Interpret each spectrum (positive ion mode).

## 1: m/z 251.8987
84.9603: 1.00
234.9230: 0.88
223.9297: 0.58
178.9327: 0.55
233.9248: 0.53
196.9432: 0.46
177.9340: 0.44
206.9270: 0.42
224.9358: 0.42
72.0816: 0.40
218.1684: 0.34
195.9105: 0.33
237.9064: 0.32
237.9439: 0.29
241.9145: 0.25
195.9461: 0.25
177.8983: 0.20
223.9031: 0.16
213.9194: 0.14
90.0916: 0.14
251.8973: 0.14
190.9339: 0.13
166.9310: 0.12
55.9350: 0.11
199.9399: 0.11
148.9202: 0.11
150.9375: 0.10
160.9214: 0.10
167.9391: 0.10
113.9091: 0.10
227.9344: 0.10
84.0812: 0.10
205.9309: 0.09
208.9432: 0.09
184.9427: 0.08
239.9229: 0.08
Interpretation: Likely inorganic or metal-containing ion. Confidence 0.80. The spectrum may be mixed. Retention 1.2 min. Collision energy 40.

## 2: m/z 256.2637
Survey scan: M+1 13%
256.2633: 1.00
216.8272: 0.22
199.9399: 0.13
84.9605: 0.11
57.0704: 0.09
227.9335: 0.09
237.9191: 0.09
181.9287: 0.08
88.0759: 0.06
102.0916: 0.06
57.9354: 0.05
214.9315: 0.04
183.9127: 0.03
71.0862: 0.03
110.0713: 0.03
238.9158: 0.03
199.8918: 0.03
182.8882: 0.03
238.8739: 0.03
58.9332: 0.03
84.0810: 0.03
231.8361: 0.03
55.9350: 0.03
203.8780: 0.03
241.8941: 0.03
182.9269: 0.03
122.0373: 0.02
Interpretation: Best ion formula, uncertain: C16H34NO+. A better scan would help confirm this. Retention 1.2 min. Collision energy 40.

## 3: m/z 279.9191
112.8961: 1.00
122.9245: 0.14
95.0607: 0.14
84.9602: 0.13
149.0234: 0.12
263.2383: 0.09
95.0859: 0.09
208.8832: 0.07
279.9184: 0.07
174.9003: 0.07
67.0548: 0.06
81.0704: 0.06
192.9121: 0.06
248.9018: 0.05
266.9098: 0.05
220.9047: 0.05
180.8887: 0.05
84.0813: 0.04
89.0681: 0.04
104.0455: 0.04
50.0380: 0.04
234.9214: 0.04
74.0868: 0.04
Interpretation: Likely inorganic or metal-containing ion. Confidence 0.80. The spectrum may be mixed. Retention 1.2 min. Collision energy 40.

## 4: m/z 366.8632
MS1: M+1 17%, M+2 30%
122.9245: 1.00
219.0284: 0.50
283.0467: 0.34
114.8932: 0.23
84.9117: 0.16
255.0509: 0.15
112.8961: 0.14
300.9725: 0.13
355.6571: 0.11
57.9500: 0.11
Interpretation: Likely inorganic or metal-containing ion. Confidence 0.65. Retention 1.2 min. Collision energy 40.

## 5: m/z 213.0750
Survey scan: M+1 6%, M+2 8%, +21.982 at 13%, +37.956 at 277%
213.0752: 1.00 (C6H14KN4O2+ precursor)
196.0485: 0.94 (C6H11KN3O2+ (NH3 lost))
110.0716: 0.20 (C5H8N3+)
154.0625: 0.16
181.0496: 0.15 (C5H10KN4O+ (CH4O lost))
195.0652: 0.13 (C6H12KN4O+ (H2O lost))
156.0774: 0.05 (C6H10N3O2+ (H4KN lost))
94.9299: 0.05
139.0391: 0.04
195.0860: 0.04
126.9209: 0.03
91.0544: 0.02
Interpretation: [M+K]+ of C6H14N4O2; best candidate, uncertain: Arginine, NC(N)=NCCCC(N)C(=O)O. This ion alone may not settle the call. Confidence 0.65. Retention 1.2 min. Collision energy 40.

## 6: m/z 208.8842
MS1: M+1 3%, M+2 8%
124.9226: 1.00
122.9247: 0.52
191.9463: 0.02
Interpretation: Likely inorganic or metal-containing ion. A better scan would help confirm this. Confidence 0.78. Retention 1.2 min. Collision energy 40.

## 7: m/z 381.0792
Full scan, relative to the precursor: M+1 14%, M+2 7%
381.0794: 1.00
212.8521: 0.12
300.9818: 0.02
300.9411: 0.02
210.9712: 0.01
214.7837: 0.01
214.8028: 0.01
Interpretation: Likely inorganic or metal-containing ion. Confidence 0.65. Retention 1.2 min. Collision energy 40.

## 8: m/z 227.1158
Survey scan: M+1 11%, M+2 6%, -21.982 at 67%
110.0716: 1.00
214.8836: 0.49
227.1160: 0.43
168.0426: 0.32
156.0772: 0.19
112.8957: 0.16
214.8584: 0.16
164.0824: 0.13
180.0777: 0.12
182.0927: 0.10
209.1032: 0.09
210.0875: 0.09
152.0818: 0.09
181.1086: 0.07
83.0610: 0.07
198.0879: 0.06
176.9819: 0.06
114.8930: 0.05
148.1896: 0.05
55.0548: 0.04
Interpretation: Composition C9H20KN2O2+; not identified further. This ion alone may not settle the call. Retention 1.3 min. Collision energy 40.

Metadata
Source: Triticum aestivum
MS platform: Thermo Q Exactive HF-X Orbitrap
Sample metadata: method: positive polarity, C18; extract: 80% methanol; strain: Zhoumai 22; material: grain; chromatography: Reversed phase; Thermo Hypersil GOLD C18 (100 x 2.1mm, 1.9um); cultivar: ZM22
Study: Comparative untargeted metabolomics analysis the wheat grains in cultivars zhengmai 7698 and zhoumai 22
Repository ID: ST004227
